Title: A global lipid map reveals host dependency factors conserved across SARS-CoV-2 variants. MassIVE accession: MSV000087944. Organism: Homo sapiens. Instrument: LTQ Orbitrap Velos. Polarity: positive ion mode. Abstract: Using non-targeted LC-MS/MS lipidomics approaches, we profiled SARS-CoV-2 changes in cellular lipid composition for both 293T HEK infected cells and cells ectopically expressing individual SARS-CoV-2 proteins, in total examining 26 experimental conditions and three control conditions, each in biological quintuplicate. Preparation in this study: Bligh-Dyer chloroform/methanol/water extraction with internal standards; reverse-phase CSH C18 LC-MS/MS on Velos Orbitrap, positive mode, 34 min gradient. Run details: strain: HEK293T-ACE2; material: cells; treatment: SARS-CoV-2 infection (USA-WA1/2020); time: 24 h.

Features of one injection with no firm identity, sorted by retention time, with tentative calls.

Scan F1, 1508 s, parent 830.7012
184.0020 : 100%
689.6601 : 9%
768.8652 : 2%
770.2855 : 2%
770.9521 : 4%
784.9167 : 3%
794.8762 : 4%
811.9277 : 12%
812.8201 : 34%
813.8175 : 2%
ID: Probably PC O-40:1, C48H96NO7P, as [M+H]+. This scan alone may not settle the call.
Peaks:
  m/z 184.0020 C3H7NO6P+
  m/z 689.6601 C42H90O4P+

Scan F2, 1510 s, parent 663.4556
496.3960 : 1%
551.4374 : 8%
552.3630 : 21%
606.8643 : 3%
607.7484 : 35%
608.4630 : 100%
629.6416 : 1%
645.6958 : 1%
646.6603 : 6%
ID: Ion formula C42H64O4P+; adduct and structure open. This scan alone may not settle the call. Much of the strong signal is not assigned to this ion.

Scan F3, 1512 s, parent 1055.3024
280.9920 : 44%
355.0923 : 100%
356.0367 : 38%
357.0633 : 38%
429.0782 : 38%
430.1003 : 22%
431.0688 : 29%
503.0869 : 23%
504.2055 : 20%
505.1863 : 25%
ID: Reads as siloxane background ion. This scan alone may not settle the call.
